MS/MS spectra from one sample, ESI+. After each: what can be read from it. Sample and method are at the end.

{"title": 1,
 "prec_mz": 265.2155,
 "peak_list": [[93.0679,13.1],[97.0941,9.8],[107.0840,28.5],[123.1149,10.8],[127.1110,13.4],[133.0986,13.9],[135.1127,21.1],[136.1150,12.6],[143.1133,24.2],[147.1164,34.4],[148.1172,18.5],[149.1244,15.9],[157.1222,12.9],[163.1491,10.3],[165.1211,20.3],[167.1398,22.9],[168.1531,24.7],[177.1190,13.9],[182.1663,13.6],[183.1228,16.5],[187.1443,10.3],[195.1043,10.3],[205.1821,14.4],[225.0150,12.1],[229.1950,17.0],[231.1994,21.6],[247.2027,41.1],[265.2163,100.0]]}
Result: Composition C17H29O2+; not identified further. Some main peaks are unassigned, so the spectrum may be mixed. tR 5.9 min.

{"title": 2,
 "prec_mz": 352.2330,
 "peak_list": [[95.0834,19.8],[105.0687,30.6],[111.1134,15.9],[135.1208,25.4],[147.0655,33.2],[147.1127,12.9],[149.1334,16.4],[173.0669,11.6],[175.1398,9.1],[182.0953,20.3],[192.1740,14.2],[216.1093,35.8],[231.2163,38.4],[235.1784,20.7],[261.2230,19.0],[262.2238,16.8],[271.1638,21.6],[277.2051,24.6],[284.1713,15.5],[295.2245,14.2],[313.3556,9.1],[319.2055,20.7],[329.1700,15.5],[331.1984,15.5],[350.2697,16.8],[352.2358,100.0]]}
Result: Precursor loses C5H8 to 284.1713. Fragments with one fitting formula: 149.1334 C11H17+. No formula scored well. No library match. tR 5.7 min.

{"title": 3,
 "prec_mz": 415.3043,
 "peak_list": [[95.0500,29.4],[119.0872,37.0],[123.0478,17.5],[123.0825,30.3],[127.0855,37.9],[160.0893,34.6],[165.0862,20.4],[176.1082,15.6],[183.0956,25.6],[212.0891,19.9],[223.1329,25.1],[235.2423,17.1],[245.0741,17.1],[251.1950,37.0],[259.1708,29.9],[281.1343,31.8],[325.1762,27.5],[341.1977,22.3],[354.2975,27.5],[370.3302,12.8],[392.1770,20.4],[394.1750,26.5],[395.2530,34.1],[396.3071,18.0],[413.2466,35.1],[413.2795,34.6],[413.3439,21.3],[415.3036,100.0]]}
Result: Best ion formula, uncertain: C21H44NaO6+. Another ion of the same compound would help confirm this. Some main peaks are unassigned, so the spectrum may be mixed. tR 5.8 min.

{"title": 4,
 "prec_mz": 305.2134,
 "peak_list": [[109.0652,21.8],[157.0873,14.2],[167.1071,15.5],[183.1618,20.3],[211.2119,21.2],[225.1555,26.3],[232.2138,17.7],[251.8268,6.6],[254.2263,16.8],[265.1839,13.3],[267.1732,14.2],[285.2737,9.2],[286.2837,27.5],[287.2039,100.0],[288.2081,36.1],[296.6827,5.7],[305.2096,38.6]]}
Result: Best ion formula, uncertain: C16H33O3S+. A better scan would help confirm this. tR 5.1 min.

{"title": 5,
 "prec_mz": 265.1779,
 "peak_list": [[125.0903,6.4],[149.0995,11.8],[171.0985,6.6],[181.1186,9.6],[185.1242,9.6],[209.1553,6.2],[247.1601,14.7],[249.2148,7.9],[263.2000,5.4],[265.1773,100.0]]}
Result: Best ion formula, uncertain: C12H29N2S2+. A better scan would help confirm this. tR 5.2 min.

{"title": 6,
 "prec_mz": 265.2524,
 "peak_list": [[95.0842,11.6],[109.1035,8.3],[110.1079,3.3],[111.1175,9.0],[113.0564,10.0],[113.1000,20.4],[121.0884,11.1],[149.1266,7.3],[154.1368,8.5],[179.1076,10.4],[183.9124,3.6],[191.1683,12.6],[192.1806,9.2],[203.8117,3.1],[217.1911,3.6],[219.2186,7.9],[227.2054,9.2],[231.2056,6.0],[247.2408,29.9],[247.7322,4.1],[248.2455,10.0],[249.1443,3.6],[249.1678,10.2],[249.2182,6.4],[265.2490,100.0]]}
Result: Precursor loses H2O to 247.2408. Fragments with one fitting formula: 111.1175 C8H15+. No formula scored well. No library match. tR 6.5 min.

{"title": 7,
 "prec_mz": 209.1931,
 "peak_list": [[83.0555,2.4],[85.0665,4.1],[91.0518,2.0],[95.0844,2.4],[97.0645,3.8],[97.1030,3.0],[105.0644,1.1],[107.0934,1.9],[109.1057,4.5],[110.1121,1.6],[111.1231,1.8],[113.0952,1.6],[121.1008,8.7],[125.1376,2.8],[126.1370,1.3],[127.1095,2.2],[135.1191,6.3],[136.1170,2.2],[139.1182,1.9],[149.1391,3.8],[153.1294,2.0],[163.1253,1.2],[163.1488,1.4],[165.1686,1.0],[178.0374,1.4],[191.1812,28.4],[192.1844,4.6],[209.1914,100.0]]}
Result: No formula scored well. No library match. tR 6.6 min.

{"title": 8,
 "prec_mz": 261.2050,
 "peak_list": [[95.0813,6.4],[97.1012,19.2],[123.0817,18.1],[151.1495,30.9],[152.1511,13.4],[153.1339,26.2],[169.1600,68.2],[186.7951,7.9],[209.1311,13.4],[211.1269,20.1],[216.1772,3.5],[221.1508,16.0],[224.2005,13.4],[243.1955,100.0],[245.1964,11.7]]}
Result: Composition C14H29O4+; not identified further. A better scan would help confirm this. tR 5.4 min.

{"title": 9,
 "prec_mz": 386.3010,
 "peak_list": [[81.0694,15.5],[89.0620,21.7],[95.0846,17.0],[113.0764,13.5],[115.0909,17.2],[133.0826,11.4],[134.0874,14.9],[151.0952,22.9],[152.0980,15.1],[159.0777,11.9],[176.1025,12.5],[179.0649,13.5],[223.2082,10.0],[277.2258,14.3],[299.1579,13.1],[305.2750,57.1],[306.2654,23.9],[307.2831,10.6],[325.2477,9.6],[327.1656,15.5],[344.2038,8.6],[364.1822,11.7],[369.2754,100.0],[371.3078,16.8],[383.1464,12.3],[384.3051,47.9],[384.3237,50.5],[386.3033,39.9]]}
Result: Best ion formula, uncertain: C20H40N3O4+. A better scan would help confirm this. Some main peaks are unassigned, so the spectrum may be mixed. tR 5.6 min.

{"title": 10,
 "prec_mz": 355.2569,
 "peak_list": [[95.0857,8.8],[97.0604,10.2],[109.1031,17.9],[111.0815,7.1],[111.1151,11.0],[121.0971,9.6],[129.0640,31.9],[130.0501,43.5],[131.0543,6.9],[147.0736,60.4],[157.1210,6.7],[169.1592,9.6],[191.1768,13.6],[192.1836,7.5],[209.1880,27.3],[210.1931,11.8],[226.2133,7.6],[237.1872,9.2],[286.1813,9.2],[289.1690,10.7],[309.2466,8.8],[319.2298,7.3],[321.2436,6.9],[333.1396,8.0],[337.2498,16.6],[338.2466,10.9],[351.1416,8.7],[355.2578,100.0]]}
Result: Composition C19H35N2O4+; not identified further. tR 5.3 min.

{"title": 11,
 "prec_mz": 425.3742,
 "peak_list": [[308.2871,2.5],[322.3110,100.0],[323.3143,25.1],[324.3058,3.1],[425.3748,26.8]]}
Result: [M+H]+ of C25H48N2O3; a weak lead is CCCCCCCCC=CCCCCCCCC(=O)NCCC[N+](C)(C)CC(=O)[O-] or something close to it. Confidence 0.69. tR 6.0 min.
Chance of each structure for C25H48N2O3 [M+H]+: CCCCCCCCC=CCCCCCCCC(=O)NCCC[N+](C)(C)CC(=O)[O-]: 0.69; not listed: 0.31
Peak formulas, by exact mass: 322.3110: C21H40NO+; 425.3748: precursor

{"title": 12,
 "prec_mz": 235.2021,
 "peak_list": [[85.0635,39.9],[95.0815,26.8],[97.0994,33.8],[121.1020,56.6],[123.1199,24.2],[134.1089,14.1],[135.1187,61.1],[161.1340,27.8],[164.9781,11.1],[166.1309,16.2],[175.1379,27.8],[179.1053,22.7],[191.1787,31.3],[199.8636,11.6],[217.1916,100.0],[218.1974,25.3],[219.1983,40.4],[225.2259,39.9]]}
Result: Precursor loses H2O to 217.1916. No formula scored well. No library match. tR 6.8 min.

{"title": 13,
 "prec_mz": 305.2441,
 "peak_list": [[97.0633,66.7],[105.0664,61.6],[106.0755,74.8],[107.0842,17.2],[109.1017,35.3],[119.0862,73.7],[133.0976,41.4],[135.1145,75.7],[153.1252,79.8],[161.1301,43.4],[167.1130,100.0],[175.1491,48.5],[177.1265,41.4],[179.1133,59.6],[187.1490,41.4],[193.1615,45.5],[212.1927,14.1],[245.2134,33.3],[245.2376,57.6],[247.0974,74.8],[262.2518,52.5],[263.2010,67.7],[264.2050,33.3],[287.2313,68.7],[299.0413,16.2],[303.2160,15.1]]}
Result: Composition C18H34NaO2+; not identified further. Another ion of the same compound would help confirm this. tR 6.6 min.

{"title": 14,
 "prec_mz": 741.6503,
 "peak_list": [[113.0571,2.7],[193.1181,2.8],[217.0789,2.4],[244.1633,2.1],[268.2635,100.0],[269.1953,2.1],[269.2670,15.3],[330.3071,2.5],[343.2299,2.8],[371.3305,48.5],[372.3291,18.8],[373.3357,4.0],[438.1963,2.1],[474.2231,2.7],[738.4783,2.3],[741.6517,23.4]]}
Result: Best ion formula, uncertain: C42H85N4O6+. Confidence 0.81. tR 5.2 min.
Chance of each structure for C21H42N2O3 [2M+H]+: Myristamidopropyl betaine, CCCCCCCCCCCCCC(=O)NCCC[N+](C)(C)CC(=O)[O-]: 0.30; not listed: 0.70
Peak formulas, by exact mass: 268.2635: C17H34NO+; 371.3305: C26H43O+; 741.6517: precursor

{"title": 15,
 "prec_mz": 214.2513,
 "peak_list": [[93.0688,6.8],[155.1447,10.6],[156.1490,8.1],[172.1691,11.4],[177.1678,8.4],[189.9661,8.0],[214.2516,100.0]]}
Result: Best ion formula, uncertain: C14H32N+. A better scan would help confirm this. tR 5.1 min.

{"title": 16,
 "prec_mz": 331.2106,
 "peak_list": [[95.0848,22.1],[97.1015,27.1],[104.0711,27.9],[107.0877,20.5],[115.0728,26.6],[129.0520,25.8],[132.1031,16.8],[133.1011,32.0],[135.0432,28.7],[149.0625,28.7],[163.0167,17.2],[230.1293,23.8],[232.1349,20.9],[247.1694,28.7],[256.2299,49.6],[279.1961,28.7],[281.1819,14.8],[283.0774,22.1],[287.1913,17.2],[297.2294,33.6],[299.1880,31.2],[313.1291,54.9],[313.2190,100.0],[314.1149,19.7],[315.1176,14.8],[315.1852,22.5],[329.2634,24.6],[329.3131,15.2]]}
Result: Fragments with one fitting formula: 133.1011 C10H13+, 104.0711 C4H10NO2+, 97.1015 C7H13+. No formula scored well. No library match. tR 5.4 min.

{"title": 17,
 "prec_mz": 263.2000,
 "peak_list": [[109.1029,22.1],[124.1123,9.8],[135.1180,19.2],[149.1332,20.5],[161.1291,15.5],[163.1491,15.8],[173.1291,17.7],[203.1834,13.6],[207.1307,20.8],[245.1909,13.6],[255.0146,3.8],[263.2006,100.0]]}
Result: Composition C17H27O2+; not identified further. tR 5.6 min.

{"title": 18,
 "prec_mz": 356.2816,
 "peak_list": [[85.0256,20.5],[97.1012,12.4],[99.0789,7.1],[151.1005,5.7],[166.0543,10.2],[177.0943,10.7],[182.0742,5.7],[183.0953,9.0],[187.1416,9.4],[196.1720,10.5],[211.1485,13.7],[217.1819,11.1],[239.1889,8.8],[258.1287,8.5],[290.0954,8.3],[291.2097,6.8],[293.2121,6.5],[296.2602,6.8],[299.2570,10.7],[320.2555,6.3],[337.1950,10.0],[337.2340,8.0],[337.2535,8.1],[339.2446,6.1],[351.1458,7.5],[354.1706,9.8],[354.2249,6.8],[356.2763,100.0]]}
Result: Best ion formula, uncertain: C20H38NO4+. A better scan would help confirm this. tR 5.1 min.

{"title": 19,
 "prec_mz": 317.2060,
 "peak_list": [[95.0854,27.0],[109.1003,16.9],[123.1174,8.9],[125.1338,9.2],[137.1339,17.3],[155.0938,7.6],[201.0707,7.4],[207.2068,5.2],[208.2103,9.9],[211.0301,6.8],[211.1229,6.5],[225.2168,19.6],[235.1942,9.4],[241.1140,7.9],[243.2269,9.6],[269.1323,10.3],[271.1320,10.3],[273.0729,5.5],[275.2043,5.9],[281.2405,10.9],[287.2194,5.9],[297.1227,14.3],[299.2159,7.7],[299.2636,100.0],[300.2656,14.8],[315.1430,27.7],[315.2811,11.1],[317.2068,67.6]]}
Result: Best ion formula, uncertain: C18H30NaO3+. Another ion of the same compound would help confirm this. tR 6.8 min.

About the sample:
Organism: Homo sapiens
Acquired on: maXis
Preparation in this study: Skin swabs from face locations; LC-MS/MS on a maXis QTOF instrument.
Run details: material: facial skin swab; treatment: Colgate facial cleanser; time: day 14, 88 hours after use
Data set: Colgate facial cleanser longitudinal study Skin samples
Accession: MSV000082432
